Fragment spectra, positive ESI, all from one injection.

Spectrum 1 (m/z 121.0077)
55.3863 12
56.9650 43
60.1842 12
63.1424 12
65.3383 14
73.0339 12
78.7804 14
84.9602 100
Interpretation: Reads as calcium adduct ion (CaC4H5N2+). A better scan would help confirm this. Estimated probability 0.90. The spectrum may be mixed. Elutes at 808 s. CE 35.

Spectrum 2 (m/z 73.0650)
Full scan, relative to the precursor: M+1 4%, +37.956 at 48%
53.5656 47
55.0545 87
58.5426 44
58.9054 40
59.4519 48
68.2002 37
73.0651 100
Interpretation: Ion formula C4H9O+; adduct and structure open. A better scan would help confirm this. Much of the strong signal is not assigned to this ion. Elutes at 809 s. CE 35.

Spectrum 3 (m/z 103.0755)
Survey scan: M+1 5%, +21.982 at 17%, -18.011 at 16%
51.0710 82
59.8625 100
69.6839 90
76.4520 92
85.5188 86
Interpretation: Tentative composition C5H11O2+. A better scan would help confirm this. Much of the strong signal is not assigned to this ion. Elutes at 810 s. CE 35.

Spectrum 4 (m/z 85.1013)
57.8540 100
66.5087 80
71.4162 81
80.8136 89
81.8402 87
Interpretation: Tentative composition C6H13+. A better scan would help confirm this. Much of the strong signal is not assigned to this ion. The spectrum may be mixed. Elutes at 810 s. CE 35.

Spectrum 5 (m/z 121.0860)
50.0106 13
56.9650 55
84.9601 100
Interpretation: Tentative composition C5H13O3+. Much of the strong signal is not assigned to this ion. The spectrum may be mixed. Elutes at 811 s. CE 35.

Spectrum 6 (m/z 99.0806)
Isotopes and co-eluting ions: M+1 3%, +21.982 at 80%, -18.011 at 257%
51.9141 10
55.0545 16 C4H7+ (loss of C2H4O)
79.0546 59
81.0703 100 C6H9+ (loss of H2O)
99.0807 37 C6H11O+ precursor
Interpretation: C6H11O+; most likely C6H10O as [M+H]+. No structure assigned. Estimated probability 0.77. Elutes at 813 s. CE 35.
Possible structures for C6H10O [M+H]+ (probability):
0.12 Cyclohexanone, O=C1CCCCC1
0.08 3-methylcyclopentanone, CC1CCC(=O)C1
0.07 4-hexen-3-one, CC=CC(=O)CC
0.73 none of these

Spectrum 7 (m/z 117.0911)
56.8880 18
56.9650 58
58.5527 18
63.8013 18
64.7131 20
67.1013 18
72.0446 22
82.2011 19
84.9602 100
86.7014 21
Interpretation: C6H13O2+; most likely C6H12O2 as [M+H]+. No structure assigned. Much of the strong signal is not assigned to this ion. The spectrum may be mixed. Elutes at 813 s. CE 35.

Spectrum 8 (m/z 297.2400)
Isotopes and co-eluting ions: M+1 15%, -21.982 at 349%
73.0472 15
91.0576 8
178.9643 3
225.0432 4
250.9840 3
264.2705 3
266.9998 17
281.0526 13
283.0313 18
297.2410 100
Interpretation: Ion formula C16H34NaO3+; adduct and structure open. This ion alone may not settle the call. Elutes at 814 s. CE 35.

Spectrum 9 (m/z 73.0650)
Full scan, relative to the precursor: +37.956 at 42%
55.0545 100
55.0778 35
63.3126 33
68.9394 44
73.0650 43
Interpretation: C4H9O+; most likely C4H8O as [M+H]+. No structure assigned. Elutes at 814 s. CE 35.

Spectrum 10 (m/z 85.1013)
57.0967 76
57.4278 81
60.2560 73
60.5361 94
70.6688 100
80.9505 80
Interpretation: Tentative composition C6H13+. A better scan would help confirm this. Much of the strong signal is not assigned to this ion. The spectrum may be mixed. Elutes at 815 s. CE 35.

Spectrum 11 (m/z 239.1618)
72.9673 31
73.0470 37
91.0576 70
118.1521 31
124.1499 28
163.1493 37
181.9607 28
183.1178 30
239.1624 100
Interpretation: Likely siloxane background ion. A better scan would help confirm this. Estimated probability 0.93. The spectrum may be mixed. Elutes at 815 s. CE 35.

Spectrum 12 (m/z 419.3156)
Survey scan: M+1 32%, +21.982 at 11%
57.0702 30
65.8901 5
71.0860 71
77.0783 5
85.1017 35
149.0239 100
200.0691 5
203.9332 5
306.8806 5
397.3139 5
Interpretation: Ranked ion formulas (unconfirmed): C26H43O4+, score 0.83. The first would be C26H42O4 as [M+H]+. Under C26H43O4+: main product ions: 149.0239 C8H5O3+, 85.1017 C6H13+, 71.0860 C5H11+, 57.0702 C4H9+. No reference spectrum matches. Elutes at 818 s. CE 35.

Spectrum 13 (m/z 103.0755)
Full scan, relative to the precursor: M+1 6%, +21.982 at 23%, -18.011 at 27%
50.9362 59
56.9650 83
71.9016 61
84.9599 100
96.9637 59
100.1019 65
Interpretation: C5H11O2+; most likely C5H10O2 as [M+H]+. No structure assigned. Much of the strong signal is not assigned to this ion. Elutes at 819 s. CE 35.

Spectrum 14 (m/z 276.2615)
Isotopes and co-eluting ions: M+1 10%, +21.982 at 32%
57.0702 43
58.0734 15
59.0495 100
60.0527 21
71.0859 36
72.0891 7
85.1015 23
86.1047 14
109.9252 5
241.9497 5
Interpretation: C16H35O3+; most likely C16H34O3 as [M+H]+. No structure assigned. The selected precursor is its M+1 isotope peak. Estimated probability 0.92. Elutes at 819 s. CE 35.

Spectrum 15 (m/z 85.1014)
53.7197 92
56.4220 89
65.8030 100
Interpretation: Ion formula C6H13+; adduct and structure open. A better scan would help confirm this. Much of the strong signal is not assigned to this ion. The spectrum may be mixed. Elutes at 820 s. CE 35.

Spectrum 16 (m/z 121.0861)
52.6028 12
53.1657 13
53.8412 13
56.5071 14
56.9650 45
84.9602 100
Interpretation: Tentative composition C5H13O3+. Much of the strong signal is not assigned to this ion. The spectrum may be mixed. Elutes at 820 s. CE 35.

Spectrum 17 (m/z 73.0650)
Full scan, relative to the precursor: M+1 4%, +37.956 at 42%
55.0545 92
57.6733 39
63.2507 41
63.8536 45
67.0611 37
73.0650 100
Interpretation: Tentative composition C4H9O+. Elutes at 820 s. CE 35.

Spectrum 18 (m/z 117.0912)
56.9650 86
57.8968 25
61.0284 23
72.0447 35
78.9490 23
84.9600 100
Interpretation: C6H13O2+; most likely C6H12O2 as [M+H]+. No structure assigned. Much of the strong signal is not assigned to this ion. The spectrum may be mixed. Elutes at 820 s. CE 35.

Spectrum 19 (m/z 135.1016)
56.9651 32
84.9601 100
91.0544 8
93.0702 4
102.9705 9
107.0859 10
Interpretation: Tentative composition C6H15O3+. Much of the strong signal is not assigned to this ion. The spectrum may be mixed. Elutes at 822 s. CE 35.

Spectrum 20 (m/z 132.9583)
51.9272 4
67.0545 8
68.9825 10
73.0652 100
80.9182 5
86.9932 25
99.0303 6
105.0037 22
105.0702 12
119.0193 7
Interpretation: No confident formula. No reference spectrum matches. The spectrum may be mixed. Elutes at 825 s. CE 35.

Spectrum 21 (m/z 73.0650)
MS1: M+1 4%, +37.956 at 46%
54.7247 33
55.0545 100 C4H7+ (loss of H2O)
55.7665 34
58.5368 31
73.0652 84 C4H9O+ precursor
Interpretation: C4H9O+; most likely C4H8O as [M+H]+. No structure assigned. A better scan would help confirm this. Estimated probability 0.83. Elutes at 825 s. CE 35.
Possible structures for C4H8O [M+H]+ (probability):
0.23 2-methylpropanal, CC(C)C=O
0.16 Butanone, CCC(C)=O
0.14 Butanal, CCCC=O
0.47 none of these

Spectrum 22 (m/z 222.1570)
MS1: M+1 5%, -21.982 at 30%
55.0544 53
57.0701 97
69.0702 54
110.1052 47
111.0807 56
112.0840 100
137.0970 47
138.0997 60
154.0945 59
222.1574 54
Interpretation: Ion formula C14H21O2+; adduct and structure open. The selected precursor is its M+1 isotope peak. Elutes at 825 s. CE 35.

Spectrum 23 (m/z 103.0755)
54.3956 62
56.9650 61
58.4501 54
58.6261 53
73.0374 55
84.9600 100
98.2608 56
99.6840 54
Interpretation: C5H11O2+; most likely C5H10O2 as [M+H]+. No structure assigned. Much of the strong signal is not assigned to this ion. The spectrum may be mixed. Elutes at 827 s. CE 35.

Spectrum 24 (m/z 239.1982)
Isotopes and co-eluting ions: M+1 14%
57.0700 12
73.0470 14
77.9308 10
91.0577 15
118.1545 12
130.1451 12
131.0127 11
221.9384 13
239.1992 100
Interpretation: Likely siloxane background ion. A better scan would help confirm this. Estimated probability 0.93. Elutes at 828 s. CE 35.

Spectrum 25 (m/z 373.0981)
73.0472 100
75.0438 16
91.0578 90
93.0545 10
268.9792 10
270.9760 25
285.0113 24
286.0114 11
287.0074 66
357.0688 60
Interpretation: Likely siloxane background ion. Estimated probability 0.95. Elutes at 828 s. CE 35.

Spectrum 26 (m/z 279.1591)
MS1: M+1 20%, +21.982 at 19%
57.0702 11 C4H9+
121.0287 5 C7H5O2+
149.0239 100 C8H5O3+
219.0576 8
Interpretation: Likely Dibutyl phthalate, CCCCOC(=O)c1ccccc1C(=O)OCCCC or a close isomer (C16H22O4, [M+H]+). Class: Benzene and substituted derivatives. Estimated probability 0.82. Elutes at 828 s. CE 35.
Possible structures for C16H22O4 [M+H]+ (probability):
0.82 Dibutyl phthalate, CCCCOC(=O)c1ccccc1C(=O)OCCCC
0.06 Diisobutyl phthalate, CC(C)COC(=O)c1ccccc1C(=O)OCC(C)C
0.12 none of these

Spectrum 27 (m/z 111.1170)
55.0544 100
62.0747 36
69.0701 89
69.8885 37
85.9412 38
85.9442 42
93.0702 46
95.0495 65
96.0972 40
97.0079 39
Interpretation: Ion formula C8H15+; adduct and structure open. Much of the strong signal is not assigned to this ion. The spectrum may be mixed. Elutes at 829 s. CE 35.

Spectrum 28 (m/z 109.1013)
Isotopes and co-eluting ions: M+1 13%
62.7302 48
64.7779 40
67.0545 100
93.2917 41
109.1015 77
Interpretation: Ion formula C8H13+; adduct and structure open. A better scan would help confirm this. Elutes at 829 s. CE 35.

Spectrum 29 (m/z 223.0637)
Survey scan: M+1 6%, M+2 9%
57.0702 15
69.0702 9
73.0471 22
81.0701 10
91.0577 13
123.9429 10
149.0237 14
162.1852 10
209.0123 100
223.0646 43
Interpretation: By mass alone: 81.0701 C6H9+, 69.0702 C5H9+, 57.0702 C4H9+. No confident formula. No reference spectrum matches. Elutes at 830 s. CE 35.

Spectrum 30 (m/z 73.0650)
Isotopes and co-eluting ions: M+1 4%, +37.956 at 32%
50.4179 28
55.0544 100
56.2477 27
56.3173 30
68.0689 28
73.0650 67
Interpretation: Ion formula C4H9O+; adduct and structure open. Elutes at 830 s. CE 35.

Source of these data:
Organism or sample type: Vibrio cholerae
Mass spectrometer: Thermo Fusion Orbitrap
Study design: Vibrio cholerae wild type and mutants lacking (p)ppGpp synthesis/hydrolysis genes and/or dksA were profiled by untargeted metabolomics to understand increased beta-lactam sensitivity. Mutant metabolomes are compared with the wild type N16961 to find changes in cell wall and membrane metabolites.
Sample metadata: method: rp pos; material: bacterial cells; strain: N16961 background; factor: mutanat; sample source: Bacterial origin
Dataset: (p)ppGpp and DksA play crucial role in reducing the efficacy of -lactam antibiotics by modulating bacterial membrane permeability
